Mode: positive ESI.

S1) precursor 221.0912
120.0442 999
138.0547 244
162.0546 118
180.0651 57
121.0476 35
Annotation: Ion formula probably C11H13N2O3+. This ion alone may not settle the call. (p = 0.53). Retention time: 3.1 min.
Fragment ions: 120.0442: C7H6NO+; 138.0547: C7H8NO2+; 162.0546: C9H8NO2+; 180.0651: C9H10NO3+

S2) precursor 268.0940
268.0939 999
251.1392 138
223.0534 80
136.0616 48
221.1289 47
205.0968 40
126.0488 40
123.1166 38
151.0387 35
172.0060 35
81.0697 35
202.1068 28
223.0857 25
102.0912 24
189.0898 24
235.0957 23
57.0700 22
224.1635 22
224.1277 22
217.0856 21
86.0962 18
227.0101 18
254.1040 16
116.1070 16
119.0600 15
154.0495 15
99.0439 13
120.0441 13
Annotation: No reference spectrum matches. No formula scored well. Low-mass fragments fit 154.0495 C7H8NO3+, 136.0616 C5H6N5+, 119.0600 C7H7N2+, 116.1070 C6H14NO+, 102.0912 C5H12NO+, 99.0439 C5H7O2+, 86.0962 C5H12N+, 81.0697 C6H9+, 57.0700 C4H9+. Retention time: 3.1 min.

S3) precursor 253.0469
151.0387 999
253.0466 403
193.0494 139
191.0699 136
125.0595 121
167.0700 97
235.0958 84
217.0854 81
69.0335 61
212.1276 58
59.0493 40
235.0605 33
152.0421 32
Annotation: Reads as calcium adduct ion (CaC7H14N2O4Na+). (p = 0.51). Retention time: 3.2 min.

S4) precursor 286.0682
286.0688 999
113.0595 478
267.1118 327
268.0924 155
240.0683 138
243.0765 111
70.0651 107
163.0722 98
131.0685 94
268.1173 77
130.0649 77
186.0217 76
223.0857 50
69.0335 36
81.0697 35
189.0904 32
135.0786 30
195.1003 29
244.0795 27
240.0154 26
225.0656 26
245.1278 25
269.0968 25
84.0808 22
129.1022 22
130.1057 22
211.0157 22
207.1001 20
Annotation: Ion formula probably C13H13NNaO5+. This ion alone may not settle the call. Retention time: 3.3 min.

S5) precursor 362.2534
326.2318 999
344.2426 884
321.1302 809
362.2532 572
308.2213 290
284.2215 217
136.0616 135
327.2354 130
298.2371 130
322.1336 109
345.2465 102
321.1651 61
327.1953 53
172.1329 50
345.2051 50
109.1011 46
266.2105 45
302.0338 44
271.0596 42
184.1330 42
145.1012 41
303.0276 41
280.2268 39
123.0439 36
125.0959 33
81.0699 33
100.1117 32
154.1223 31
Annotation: C18H36NO6+; most likely C18H35NO6 as [M+H]+. No structure assigned. This scan alone may not settle the call. (p = 0.71). Retention time: 3.3 min.
Fragment ions: 109.1011: C8H13+; 145.1012: C11H13+; 172.1329: C9H18NO2+; 184.1330: C10H18NO2+; 266.2105: C16H28NO2+; 284.2215: C16H30NO3+; 298.2371: C17H32NO3+; 308.2213: C18H30NO3+; 326.2318: C18H32NO4+; 344.2426: C18H34NO5+; 362.2532: precursor
Chance of each structure for C18H35NO6 [M+H]+: 8% Broussonetine E, O=C(CCCO)CCCCCCCCC(O)C1NC(CO)C(O)C1O; 7% Broussonetine F, O=C(CCCCO)CCCCCCCC(O)C1NC(CO)C(O)C1O; 3% CCCCCCCCCCCC(=O)NC1C(O)OC(CO)C(O)C1O; 82% not listed

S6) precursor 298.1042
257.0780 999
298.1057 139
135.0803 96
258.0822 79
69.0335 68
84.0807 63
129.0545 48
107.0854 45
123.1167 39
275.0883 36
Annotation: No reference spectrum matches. Formula candidates: C10H21NO7P+ (score 0.51, explains 84%). If C10H21NO7P+: main product ions: 257.0780 C8H18O7P+, 135.0803 C9H11O+, 129.0545 C6H9O3+, 107.0854 C8H11+, 84.0807 C5H10N+, 69.0335 C4H5O+. Retention time: 3.4 min.

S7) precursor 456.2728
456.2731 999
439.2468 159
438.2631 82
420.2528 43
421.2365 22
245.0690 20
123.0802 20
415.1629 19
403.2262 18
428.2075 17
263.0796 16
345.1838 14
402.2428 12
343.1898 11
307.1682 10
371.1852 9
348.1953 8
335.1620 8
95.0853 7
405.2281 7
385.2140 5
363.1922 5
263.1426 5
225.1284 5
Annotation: Ion formula probably C27H38NO5+. (p = 0.76). Retention time: 3.4 min.
Fragment ions: 95.0853: C7H11+; 123.0802: C8H11O+; 307.1682: C21H23O2+; 343.1898: C21H27O4+; 345.1838: C24H25O2+; 371.1852: C22H27O5+; 402.2428: C27H32NO2+; 403.2262: C27H31O3+; 420.2528: C27H34NO3+; 421.2365: C27H33O4+; 438.2631: C27H36NO4+; 439.2468: C27H35O5+; 456.2731: precursor

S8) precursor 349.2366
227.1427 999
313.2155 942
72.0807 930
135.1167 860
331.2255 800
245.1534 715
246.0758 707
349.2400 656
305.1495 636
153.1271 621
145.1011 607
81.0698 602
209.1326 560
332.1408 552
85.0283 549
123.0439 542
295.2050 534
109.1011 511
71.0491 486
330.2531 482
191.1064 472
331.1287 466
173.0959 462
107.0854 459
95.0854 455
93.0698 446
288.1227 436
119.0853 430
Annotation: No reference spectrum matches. No formula scored well. Mass differences fit H2O to 331.2255, 2 H2O to 313.2155, 3 H2O to 295.2050. Low-mass fragments fit 153.1271 C10H17O+, 145.1011 C11H13+, 135.1167 C10H15+, 123.0439 C7H7O2+, 119.0853 C9H11+, 109.1011 C8H13+, 107.0854 C8H11+, 95.0854 C7H11+, 93.0698 C7H9+, 85.0283 C4H5O2+, 81.0698 C6H9+, 72.0807 C4H10N+, 71.0491 C4H7O+. Retention time: 3.5 min.

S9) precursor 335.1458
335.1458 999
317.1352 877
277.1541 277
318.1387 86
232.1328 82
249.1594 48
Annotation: C16H24NaO6+; most likely C16H24O6 as [M+Na]+. No structure assigned. This scan alone may not settle the call. (p = 0.90). Retention time: 3.6 min.
Fragment ions: 317.1352: C16H22NaO5+; 335.1458: precursor

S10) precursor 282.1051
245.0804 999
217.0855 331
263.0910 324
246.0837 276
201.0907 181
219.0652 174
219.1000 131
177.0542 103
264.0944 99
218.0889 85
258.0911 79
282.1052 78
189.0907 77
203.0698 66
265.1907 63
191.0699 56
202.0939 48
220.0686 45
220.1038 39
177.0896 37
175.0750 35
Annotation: Ion formula probably C14H17O6+. What was isolated is the M+1 isotope of that ion. (p = 0.87). Retention time: 3.6 min.

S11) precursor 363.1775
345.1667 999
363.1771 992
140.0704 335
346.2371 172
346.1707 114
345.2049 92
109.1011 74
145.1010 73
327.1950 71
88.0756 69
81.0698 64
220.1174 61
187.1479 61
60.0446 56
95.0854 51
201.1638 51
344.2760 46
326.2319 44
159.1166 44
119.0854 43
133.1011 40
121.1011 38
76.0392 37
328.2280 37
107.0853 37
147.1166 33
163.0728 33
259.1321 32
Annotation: C18H28NaO6+; most likely C18H28O6 as [M+Na]+. No structure assigned. (p = 0.89). Retention time: 3.6 min.
Fragment ions: 81.0698: C6H9+; 95.0854: C7H11+; 109.1011: C8H13+; 119.0854: C9H11+; 145.1010: C11H13+; 159.1166: C12H15+; 187.1479: C14H19+; 201.1638: C15H21+; 345.1667: C18H26NaO5+; 363.1771: precursor

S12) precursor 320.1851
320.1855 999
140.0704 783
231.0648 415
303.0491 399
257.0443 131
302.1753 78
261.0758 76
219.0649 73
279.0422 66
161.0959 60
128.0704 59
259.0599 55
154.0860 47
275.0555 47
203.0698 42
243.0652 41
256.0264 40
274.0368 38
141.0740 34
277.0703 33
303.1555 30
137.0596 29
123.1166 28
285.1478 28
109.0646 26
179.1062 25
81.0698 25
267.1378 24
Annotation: Ion formula C18H26NO4+; adduct and structure open. This ion alone may not settle the call. Retention time: 3.6 min.

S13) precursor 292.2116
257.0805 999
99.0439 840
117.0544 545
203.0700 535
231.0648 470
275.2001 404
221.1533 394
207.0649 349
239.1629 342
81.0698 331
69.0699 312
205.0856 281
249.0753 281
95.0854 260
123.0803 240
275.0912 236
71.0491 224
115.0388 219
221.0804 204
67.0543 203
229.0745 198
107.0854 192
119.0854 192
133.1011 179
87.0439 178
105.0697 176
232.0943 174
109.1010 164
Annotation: Ion formula C14H30NO5+; adduct and structure open. (p = 0.93). Retention time: 3.7 min.
Fragment ions: 67.0543: C5H7+; 69.0699: C5H9+; 71.0491: C4H7O+; 81.0698: C6H9+; 87.0439: C4H7O2+; 95.0854: C7H11+; 99.0439: C5H7O2+; 105.0697: C8H9+; 107.0854: C8H11+; 109.1010: C8H13+; 115.0388: C5H7O3+; 117.0544: C5H9O3+; 119.0854: C9H11+; 123.0803: C8H11O+; 133.1011: C10H13+; 221.1533: C14H21O2+; 239.1629: C14H23O3+

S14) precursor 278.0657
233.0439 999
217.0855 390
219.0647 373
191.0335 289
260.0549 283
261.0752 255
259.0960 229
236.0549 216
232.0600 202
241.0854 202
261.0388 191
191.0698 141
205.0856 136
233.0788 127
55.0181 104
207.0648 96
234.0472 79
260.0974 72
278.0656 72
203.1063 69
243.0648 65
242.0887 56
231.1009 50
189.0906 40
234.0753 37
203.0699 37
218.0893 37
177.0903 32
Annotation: Ion formula probably C13H12NO6+. (p = 0.87). Retention time: 3.7 min.
Fragment ions: 55.0181: C3H3O+; 191.0335: C10H7O4+; 191.0698: C11H11O3+; 207.0648: C11H11O4+; 219.0647: C12H11O4+; 232.0600: C12H10NO4+; 233.0439: C12H9O5+; 236.0549: C11H10NO5+; 260.0549: C13H10NO5+; 261.0388: C13H9O6+; 278.0656: precursor

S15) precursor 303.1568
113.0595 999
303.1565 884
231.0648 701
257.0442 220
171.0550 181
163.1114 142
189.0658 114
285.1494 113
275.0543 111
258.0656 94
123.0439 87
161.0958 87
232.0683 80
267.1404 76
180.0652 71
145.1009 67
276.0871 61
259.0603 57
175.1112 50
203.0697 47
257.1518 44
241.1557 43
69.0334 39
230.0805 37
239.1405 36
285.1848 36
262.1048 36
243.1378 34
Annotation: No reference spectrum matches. No formula scored well. Low-mass fragments fit 163.1114 C11H15O+, 145.1009 C11H13+, 123.0439 C7H7O2+, 113.0595 C6H9O2+. Retention time: 3.8 min.

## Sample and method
Organism or sample type: Alternaria
MS platform: Q Exactive
Method: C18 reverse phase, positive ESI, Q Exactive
Material: fungal culture extract
Extract: ethyl acetate
Time: 3 weeks
Study: Chemical and Genetic Fungal Diversity
Accession: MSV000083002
